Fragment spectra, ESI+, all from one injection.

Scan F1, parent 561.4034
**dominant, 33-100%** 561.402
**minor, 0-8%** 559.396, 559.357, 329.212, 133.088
Best ion formula, uncertain: C28H58NaO9+. Another ion of the same compound would help confirm this. Observed at 1263 s.

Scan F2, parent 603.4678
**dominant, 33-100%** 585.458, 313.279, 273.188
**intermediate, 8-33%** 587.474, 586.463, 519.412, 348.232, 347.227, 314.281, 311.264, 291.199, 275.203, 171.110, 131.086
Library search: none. Candidate ion formulas, none certain: C37H63O6+ 0.84. If right, neutral C37H62O6, [M+H]+. Under C37H63O6+: assigned ions: 585.458 C37H61O5+, 519.412 C32H55O5+, 347.227 C21H31O4+, 313.279 C19H37O3+, 311.264 C19H35O3+, 291.199 C18H27O3+, 275.203 C18H27O2+, 273.188 C18H25O2+, 131.086 C10H11+. Losses from the precursor: H2O to 585.458. Observed at 1281 s.

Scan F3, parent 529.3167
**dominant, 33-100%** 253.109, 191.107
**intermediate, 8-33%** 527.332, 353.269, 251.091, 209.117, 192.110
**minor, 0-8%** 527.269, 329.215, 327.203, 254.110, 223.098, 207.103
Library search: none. Candidate ion formulas, none certain: C24H50O10P+ 0.18. Observed at 1239 s.

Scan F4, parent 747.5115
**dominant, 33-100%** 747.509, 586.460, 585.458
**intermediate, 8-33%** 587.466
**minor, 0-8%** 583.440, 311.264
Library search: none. Candidate ion formulas, none certain: C43H71O10+ 0.54. If right, neutral C43H70O10, [M+H]+. Under C43H71O10+: assigned ions: 587.466 C37H63O5+, 585.458 C37H61O5+. Losses from the precursor: C6H10O5 to 585.458. Observed at 1245 s.

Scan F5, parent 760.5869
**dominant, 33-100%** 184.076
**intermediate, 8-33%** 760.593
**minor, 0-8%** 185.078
Probably PC 34:1, C42H82NO8P, as [M+H]+. Observed at 1202 s.

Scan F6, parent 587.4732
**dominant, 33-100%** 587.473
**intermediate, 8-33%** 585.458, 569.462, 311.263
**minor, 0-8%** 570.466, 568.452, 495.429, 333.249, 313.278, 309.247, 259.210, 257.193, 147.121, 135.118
Best ion formula, uncertain: C37H63O5+. Observed at 1299 s.
Annotated peaks: 135.118 = C10H15+; 257.193 = C18H25O+; 259.210 = C18H27O+; 309.247 = C19H33O3+; 311.263 = C19H35O3+; 313.278 = C19H37O3+; 495.429 = C34H55O2+; 569.462 = C37H61O4+; 587.473 = precursor

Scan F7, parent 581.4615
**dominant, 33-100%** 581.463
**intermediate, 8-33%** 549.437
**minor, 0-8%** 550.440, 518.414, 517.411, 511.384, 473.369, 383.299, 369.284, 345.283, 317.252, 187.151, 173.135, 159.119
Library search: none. Candidate ion formulas, none certain: C38H61O4+ 0.49. Losses from the precursor: CH4O to 549.437. Observed at 1223 s.

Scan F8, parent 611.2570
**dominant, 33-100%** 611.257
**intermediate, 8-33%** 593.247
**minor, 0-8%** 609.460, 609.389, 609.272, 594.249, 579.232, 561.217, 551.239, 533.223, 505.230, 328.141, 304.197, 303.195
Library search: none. Candidate ion formulas, none certain: C30H43O11S+ 0.12. Losses from the precursor: H2O to 593.247, CH4O to 579.232. Observed at 1236 s.

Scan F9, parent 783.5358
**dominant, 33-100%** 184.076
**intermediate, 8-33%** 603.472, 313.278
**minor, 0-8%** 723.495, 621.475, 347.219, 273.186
Probably PC 34:6;O, C42H72NO9P, as [M+NH4]+. Observed at 1157 s.
Annotated peaks: 273.186 = C18H25O2+; 603.472 = C36H64N2O3P+; 723.495 = C41H72O8P+

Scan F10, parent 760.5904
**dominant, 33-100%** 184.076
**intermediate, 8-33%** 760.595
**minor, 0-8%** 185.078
Likely formula C42H82NO8P ([M+H]+, ion C42H83NO8P+). This scan alone may not settle the call. Observed at 1116 s.

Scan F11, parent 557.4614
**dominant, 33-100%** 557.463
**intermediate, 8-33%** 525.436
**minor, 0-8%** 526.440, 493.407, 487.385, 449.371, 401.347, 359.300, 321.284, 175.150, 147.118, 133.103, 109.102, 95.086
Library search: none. Candidate ion formulas, none certain: C36H61O4+ 0.62. Under C36H61O4+: peaks explained: 525.436 C35H57O3+, 493.407 C34H53O2+, 487.385 C31H51O4+, 449.371 C28H49O4+, 401.347 C27H45O2+, 359.300 C24H39O2+, 321.284 C21H37O2+, 175.150 C13H19+, 147.118 C11H15+, 133.103 C10H13+, 109.102 C8H13+, 95.086 C7H11+. Losses from the precursor: CH4O to 525.436. Observed at 1225 s.

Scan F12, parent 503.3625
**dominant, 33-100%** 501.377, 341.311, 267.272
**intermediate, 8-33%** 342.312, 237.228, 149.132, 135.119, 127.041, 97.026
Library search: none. Formula: undetermined. Losses from the precursor: C6H10O5 to 341.311. Small ions: 135.119 C10H15+. Observed at 1297 s.

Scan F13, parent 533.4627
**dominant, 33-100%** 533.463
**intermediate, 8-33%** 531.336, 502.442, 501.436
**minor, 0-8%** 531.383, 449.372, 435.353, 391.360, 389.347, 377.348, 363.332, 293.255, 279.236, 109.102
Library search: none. Formula: undetermined. Losses from the precursor: CH4O to 501.436. Observed at 1231 s.

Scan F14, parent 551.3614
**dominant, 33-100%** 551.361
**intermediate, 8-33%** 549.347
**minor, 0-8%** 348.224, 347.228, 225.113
Best ion formula, uncertain: C29H52NaO8+. Another ion of the same compound would help confirm this. Observed at 1213 s.

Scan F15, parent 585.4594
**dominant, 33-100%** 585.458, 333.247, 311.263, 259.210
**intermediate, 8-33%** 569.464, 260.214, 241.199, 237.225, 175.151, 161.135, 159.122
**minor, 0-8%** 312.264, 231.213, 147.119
Best ion formula, uncertain: C37H61O5+. Observed at 1309 s.
Annotated peaks: 147.119 = C11H15+; 161.135 = C12H17+; 175.151 = C13H19+; 231.213 = C17H27+; 237.225 = C16H29O+; 241.199 = C18H25+; 259.210 = C18H27O+; 311.263 = C19H35O3+; 333.247 = C21H33O3+; 585.458 = precursor

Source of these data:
Sample origin: Desmonostoc sp.
Mass spectrometer: impact
Preparation in this study: Cyanobacterial extracts fractionated by activity-guided chromatography; bioactive fractions analysed by LC-HRMS/MS (Bruker impact QTOF) and GNPS dereplication.
Sample: strain: Cc2 (strain 142); fraction: BA7
Title: Fractionation of strain 142 and 5
